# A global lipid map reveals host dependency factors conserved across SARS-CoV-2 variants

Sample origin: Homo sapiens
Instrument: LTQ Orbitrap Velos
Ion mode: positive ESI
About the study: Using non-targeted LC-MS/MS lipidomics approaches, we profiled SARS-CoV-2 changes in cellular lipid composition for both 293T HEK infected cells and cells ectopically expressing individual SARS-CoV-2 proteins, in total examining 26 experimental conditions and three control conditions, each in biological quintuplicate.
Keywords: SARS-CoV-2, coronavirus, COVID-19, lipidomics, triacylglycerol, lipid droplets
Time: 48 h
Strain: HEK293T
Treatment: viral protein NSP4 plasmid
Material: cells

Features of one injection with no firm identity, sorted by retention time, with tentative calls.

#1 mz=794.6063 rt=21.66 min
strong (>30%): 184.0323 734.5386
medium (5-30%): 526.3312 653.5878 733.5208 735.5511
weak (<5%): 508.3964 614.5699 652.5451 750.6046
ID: Likely formula C46H84NO7P ([M+H]+, ion C46H85NO7P+).
Peak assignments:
m/z 526.3312 C28H49NO6P+
m/z 653.5878 C44H77O3+

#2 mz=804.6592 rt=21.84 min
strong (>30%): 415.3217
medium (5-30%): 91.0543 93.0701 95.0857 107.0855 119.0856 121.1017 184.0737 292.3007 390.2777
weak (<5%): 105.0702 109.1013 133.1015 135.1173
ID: Small ions: 121.1017 C9H13+, 119.0856 C9H11+, 107.0855 C8H11+, 95.0857 C7H11+, 93.0701 C7H9+, 91.0543 C7H7+. No formula scored well. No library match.

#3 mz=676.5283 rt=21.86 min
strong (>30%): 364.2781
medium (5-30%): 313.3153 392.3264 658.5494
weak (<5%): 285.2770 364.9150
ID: Likely the lipid PE O-32:1 (C37H74NO7P, [M+H]+). A better scan would help confirm this.

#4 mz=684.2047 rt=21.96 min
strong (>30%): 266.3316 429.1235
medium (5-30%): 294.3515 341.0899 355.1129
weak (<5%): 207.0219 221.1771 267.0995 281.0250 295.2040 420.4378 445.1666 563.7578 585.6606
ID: Reads as siloxane background ion. A better scan would help confirm this.

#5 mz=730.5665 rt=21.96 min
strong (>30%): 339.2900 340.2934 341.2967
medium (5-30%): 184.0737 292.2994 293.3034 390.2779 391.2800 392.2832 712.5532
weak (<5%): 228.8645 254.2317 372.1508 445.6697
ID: Best ion formula, uncertain: C41H79NO7P+. What was isolated is the M+2 isotope of that ion.

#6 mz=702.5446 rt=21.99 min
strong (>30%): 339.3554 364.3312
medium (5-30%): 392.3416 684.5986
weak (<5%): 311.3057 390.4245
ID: Best ion formula, uncertain: C39H77NO7P+. A better scan would help confirm this.

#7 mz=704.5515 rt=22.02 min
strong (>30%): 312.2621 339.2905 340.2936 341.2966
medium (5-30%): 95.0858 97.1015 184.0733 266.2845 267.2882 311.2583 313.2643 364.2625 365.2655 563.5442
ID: Small ions: 97.1015 C7H13+, 95.0858 C7H11+. No formula scored well. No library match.

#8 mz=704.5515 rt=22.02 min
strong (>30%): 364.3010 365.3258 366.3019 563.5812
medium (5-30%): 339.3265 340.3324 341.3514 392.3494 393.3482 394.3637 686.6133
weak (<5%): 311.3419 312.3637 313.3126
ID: Best ion formula, uncertain: C39H77NO7P+. What was isolated is the M+2 isotope of that ion.
